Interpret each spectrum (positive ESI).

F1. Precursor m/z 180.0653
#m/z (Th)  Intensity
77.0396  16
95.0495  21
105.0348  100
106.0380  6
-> Ion formula C9H10NO3+; adduct and structure open. A better scan would help confirm this. Observed at 1.3 min.

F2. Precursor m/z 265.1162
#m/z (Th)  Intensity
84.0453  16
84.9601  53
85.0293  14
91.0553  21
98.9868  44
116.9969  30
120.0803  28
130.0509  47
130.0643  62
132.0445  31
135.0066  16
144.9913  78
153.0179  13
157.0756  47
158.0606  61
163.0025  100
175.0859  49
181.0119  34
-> Low-mass fragments fit 157.0756 C10H9N2+, 120.0803 C8H10N+. Observed at 2.1 min.

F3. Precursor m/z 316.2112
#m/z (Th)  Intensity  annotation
81.0687  10
84.0804  9  C5H10N+
85.0292  11  C4H5O2+
102.0915  100  C5H12NO+
103.0938  8
105.0338  16  C7H5O+
115.0381  18  C5H7O3+
123.1174  56  C9H15+
128.1048  9
135.0803  10  C9H11O+
139.0741  10
149.0595  63  C9H9O2+
150.0617  9
157.0832  8
185.0472  8
203.0635  10
229.0748  10
316.2103  23  precursor
-> Ion formula probably C16H30NO5+. (p = 0.54). Observed at 2.4 min.

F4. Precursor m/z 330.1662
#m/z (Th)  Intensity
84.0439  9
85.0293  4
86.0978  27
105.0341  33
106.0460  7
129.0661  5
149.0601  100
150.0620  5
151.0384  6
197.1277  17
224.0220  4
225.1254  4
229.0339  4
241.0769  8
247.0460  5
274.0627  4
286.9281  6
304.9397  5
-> Ranked ion formulas (unconfirmed): C14H24N3O6+, score 0.13. Low-mass fragments fit 129.0661 C5H9N2O2+, 84.0439 C4H6NO+. Observed at 1.2 min.

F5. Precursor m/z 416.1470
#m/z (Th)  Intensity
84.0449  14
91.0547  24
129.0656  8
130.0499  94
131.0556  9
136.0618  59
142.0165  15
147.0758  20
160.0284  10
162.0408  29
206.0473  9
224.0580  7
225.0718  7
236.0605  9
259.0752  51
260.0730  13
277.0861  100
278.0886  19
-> Low-mass fragments fit 162.0408 C6H4N5O+, 147.0758 C5H11N2O3+, 136.0618 C5H6N5+, 130.0499 C5H8NO3+, 129.0656 C5H9N2O2+, 91.0547 C7H7+, 84.0449 C4H6NO+. Observed at 1.8 min.

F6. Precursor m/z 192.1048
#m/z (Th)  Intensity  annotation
61.0128  6
69.0724  6
73.0663  5
91.0547  100  C7H7+
92.0570  5
107.0499  8
115.0769  4
116.0505  5
124.0060  17
135.0447  8
140.0027  7
142.0176  27
158.0148  6
160.0278  27
176.0235  4
178.0411  10
185.0198  7
186.0111  4
-> Ion formula C8H18NO2S+; adduct and structure open. A better scan would help confirm this. (p = 0.90). Observed at 2.0 min.

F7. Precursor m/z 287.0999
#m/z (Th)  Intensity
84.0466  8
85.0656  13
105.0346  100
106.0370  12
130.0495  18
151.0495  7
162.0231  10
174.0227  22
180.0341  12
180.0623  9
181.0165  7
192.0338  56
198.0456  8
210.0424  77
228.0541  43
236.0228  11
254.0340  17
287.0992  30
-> Ion formula C13H16N2NaO4+; adduct and structure open. Much of the strong signal is not assigned to this ion. Observed at 1.5 min.

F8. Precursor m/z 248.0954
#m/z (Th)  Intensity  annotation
79.0553  21
83.0505  8
86.0974  20
95.0491  7  C6H7O+
105.0441  8
107.0495  100  C7H7O+
108.0530  5
111.0441  11  C6H7O2+
125.0591  8  C7H9O2+
126.0918  23
132.1022  11
135.0438  28  C8H7O2+
137.0461  11
143.1193  6
153.0538  10  C8H9O3+ (loss of C2H9NOS)
155.1172  6
171.0668  6
201.1253  6
-> Ion formula probably C10H18NO4S+. A better scan would help confirm this. (p = 0.75). Observed at 0.6 min.

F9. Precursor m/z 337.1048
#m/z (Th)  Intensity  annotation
105.0344  16  C7H5O+
144.0793  6
174.0218  34
192.0336  72
193.0353  8
210.0436  100
211.0464  8
218.0137  22
228.0541  81
229.0579  7
236.0227  52
245.0272  12
254.0340  97
255.0345  13
258.9641  20
272.0430  29
296.0576  11
337.1031  21  precursor
-> [M+Na]+ of C18H18O5; best candidate, uncertain: Diethylene glycol dibenzoate, O=C(OCCOCCOC(=O)c1ccccc1)c1ccccc1. Another ion of the same compound would help confirm this. (p = 0.64). Observed at 1.5 min.

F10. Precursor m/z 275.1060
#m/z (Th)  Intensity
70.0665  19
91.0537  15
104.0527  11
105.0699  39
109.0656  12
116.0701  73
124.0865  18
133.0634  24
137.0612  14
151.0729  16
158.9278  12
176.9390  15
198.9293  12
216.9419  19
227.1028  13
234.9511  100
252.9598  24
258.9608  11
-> Ion C11H19N2O4S+, likely [M+H]+ of C11H18N2O4S; structure open. Much of the strong signal is not assigned to this ion. Observed at 2.6 min.

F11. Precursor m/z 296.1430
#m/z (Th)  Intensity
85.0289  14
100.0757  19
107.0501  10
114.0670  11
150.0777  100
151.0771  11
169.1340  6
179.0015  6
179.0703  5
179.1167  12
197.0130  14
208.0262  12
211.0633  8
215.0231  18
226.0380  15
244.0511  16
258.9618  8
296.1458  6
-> Low-mass fragments fit 169.1340 C9H17N2O+, 100.0757 C5H10NO+, 85.0289 C4H5O2+. Observed at 0.8 min.

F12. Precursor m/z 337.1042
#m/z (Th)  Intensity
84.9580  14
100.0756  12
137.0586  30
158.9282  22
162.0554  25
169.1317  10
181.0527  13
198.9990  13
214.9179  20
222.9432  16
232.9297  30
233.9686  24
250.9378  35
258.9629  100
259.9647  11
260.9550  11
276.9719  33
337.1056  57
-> Ion formula probably C18H18NaO5+. Another ion of the same compound would help confirm this. Much of the strong signal is not assigned to this ion. Observed at 2.5 min.

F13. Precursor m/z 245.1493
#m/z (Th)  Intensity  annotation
83.0618  4
84.0451  56  C4H6NO+
84.9598  3
85.0287  2
85.0493  3
86.0964  2
101.0709  3
102.0542  2
109.0668  3
116.1076  9  C6H14NO+ (*NC(=O)CCCCC)
129.0666  7  C5H9N2O2+
130.0496  100  C5H8NO3+ (*C(CCC(N)=O)C(=O)O)
131.0531  5
142.0161  3
147.0763  17  C5H11N2O3+ (*NC(CCC(N)=O)C(=O)O)
160.0285  3
192.1391  3
227.0857  4
-> Likely hexanoylglutamine, CCCCCC(=O)NC(CCC(N)=O)C(=O)O (C11H20N2O4, [M+H]+). Likely class: Carboxylic acids and derivatives. (p = 0.77). Observed at 2.6 min.
Chance of each structure for C11H20N2O4 [M+H]+: 77% hexanoylglutamine, CCCCCC(=O)NC(CCC(N)=O)C(=O)O | 23% something else

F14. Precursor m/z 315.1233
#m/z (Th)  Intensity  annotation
84.9611  7
85.0287  16  C4H5O2+
91.0539  14  C7H7+
105.0340  30  C7H5O+
149.0594  100  C9H9O2+
158.9280  9
199.0295  9
203.0300  9
207.0298  13  C10H7O5+
212.0221  10
213.0056  7
217.0419  9
221.0307  11
235.0502  8
250.9391  8
259.0723  13
277.0819  12
294.9164  7
-> Ion formula probably C18H19O5+. (p = 0.55). Observed at 2.0 min.
Chance of each structure for C18H18O5 [M+H]+: 23% Diethylene glycol dibenzoate, O=C(OCCOCCOC(=O)c1ccccc1)c1ccccc1 | 77% something else

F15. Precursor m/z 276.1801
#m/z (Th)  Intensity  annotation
85.0285  24  C4H5O2+
86.0593  5  C4H8NO+
103.0534  9  C8H7+
110.0717  23
113.0594  6  C6H9O2+
120.0812  100  C8H10N+
121.0272  7
132.0646  44  C5H10NO3+
136.0726  5
156.0765  8
179.0017  5
197.0118  7
215.0239  14
226.0377  7
234.9509  18
244.0497  7
252.9632  6
276.1805  8  precursor
-> Tentatively the lipid CAR 6:0;O (C13H25NO5, [M+H]+). A better scan would help confirm this. (p = 0.52). Observed at 0.8 min.

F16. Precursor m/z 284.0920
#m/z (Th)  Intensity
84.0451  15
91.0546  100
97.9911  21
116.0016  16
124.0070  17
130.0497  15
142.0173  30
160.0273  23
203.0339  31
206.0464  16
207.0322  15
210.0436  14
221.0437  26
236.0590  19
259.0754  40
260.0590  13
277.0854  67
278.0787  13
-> Mass differences fit C6H6 to 206.0464. Low-mass fragments fit 130.0497 C5H8NO3+, 91.0546 C7H7+, 84.0451 C4H6NO+. Observed at 1.8 min.

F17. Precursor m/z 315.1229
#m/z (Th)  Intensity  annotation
85.0293  29  C4H5O2+
105.0332  24  C7H5O+
109.0646  20  C7H9O+
137.0600  11  C8H9O2+
144.1001  10
149.0596  100  C9H9O2+
150.0627  8
151.0410  9
155.0697  7  C8H11O3+
158.9279  11
171.0339  9
189.0425  17
214.9172  7
215.0216  12
216.1237  9
226.0674  9
233.0342  24
275.0564  8
-> Ion C18H19O5+, likely [M+H]+ of C18H18O5; structure open. (p = 0.76). Observed at 1.2 min.
Chance of each structure for C18H18O5 [M+H]+: 15% Diethylene glycol dibenzoate, O=C(OCCOCCOC(=O)c1ccccc1)c1ccccc1 | 85% something else

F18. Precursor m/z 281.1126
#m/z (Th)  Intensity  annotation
74.0255  3
98.9878  4
103.0512  7  C3H7N2O2+
116.9987  4
120.0807  100  C8H10N+
121.0654  3
121.0841  13
146.0605  6  C9H8NO+
151.0329  4
166.0868  13  C9H12NO2+
184.0262  9
193.0291  5
193.9922  4
211.0425  7
213.0421  5
239.0216  6
255.0260  3
257.0323  6
-> Ion C13H17N2O5+, likely [M+H]+ of C13H16N2O5; structure open. A better scan would help confirm this. (p = 0.87). Observed at 1.1 min.
Chance of each structure for C13H16N2O5 [M+H]+: 14% H-phe-asp-oh, NC(Cc1ccccc1)C(=O)NC(CC(=O)O)C(=O)O | 7% Asp-Phe, NC(CC(=O)O)C(=O)NC(Cc1ccccc1)C(=O)O | 3% beta-aspartyl-phenylalanine, NC(CC(=O)NC(Cc1ccccc1)C(=O)O)C(=O)O | 76% something else

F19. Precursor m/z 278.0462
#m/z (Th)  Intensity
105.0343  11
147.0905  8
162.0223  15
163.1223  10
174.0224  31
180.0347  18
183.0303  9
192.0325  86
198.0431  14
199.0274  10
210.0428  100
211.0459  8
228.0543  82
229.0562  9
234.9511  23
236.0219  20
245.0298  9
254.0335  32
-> Unassigned. Observed at 1.5 min.

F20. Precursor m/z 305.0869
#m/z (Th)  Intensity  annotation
85.0291  26  C4H5O2+
86.0323  7
95.0142  8
101.0588  8  C5H9O2+
113.0238  7  C5H5O3+
121.0311  5
125.0606  11  C7H9O2+
129.0548  100  C6H9O3+
130.0575  10
141.0191  31  C6H5O4+
143.0700  6  C7H11O3+
143.1197  7
144.1023  7
159.0291  4  C6H7O5+
203.0219  6
255.0425  11
261.1644  5
273.0511  15
-> Ion C12H17O9+, likely [M+H]+ of C12H16O9; structure open. (p = 0.81). Observed at 0.7 min.

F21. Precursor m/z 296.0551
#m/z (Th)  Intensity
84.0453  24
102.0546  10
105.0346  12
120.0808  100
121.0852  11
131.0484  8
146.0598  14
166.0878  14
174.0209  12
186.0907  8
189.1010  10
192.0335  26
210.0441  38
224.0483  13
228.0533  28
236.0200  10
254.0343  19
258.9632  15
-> Probably not a sample metabolite as such: calcium adduct ion, CaC10H14N3O5+. (p = 0.51). Observed at 1.4 min.

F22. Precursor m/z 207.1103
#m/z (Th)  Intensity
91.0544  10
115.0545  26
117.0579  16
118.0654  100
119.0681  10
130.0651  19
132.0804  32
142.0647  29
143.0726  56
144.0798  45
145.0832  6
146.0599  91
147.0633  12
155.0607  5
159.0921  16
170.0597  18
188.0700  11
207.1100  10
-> Ion formula C9H16N2NaO2+; adduct and structure open. Another ion of the same compound would help confirm this. Observed at 0.8 min.

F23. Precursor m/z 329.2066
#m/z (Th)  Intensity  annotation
85.0287  4  C4H5O2+
86.0963  3
103.0402  3
140.1075  6  C8H14NO+
144.1027  4
149.0585  10
162.1122  11  C7H16NO3+
168.1015  100  C9H14NO2+
169.1051  6
181.0176  4
185.0471  3
186.1104  7
199.0276  4
203.0598  4
213.0411  3
270.1344  7  C13H20NO5+ (loss of C3H9N)
275.0436  4
329.2066  19  precursor
-> Ion C16H29N2O5+, likely [M+H]+ of C16H28N2O5; structure open. (p = 0.77). Observed at 2.2 min.
Chance of each structure for C16H28N2O5 [M+H]+: 17% C[N+](C)(C)CC(CC(=O)[O-])OC(=O)CCC(=O)N1CCCCC1 (in silico) | 83% something else

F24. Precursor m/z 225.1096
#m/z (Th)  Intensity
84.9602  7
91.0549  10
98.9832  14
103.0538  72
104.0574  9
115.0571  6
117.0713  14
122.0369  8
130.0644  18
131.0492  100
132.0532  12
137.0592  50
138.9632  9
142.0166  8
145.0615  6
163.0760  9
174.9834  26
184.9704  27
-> Ion formula probably C10H18NaO4+. The call may need more than this one scan. Observed at 2.6 min.

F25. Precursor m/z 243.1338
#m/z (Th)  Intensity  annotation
84.0453  12  C4H6NO+
85.0294  100  C4H5O2+
91.0548  17  C7H7+
97.9915  4
124.0078  16
130.0499  31  C5H8NO3+
131.0514  8
134.0140  5
142.0176  19
144.1020  12  C7H14NO2+ (loss of C4H5NO2)
147.0768  10  C5H11N2O3+ (loss of C6H8O)
160.0296  19
164.0810  4
174.9823  5
178.0418  7
187.0963  11  C9H15O4+ (loss of C2H4N2)
203.0359  11
221.0424  11
-> Ion formula probably C11H19N2O4+. Likely class: Carboxylic acids and derivatives. (p = 0.74). Observed at 1.8 min.
Chance of each structure for C11H18N2O4 [M+H]+: 11% 5-amino-2-(hex-2-enoylamino)-5-oxopentanoic acid, CCCC=CC(=O)NC(CCC(N)=O)C(=O)O (in silico) | 89% something else

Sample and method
Organism: Homo sapiens
Instrument: impact
Preparation in this study: C18 reversed-phase UHPLC on a Bruker Maxis Impact, positive polarity LC-MS/MS. Solvent blanks, standard mixes and swab blanks run alongside samples.
Method: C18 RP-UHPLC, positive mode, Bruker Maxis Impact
Clinical group: type 1 diabetes
Material: Urine
Study: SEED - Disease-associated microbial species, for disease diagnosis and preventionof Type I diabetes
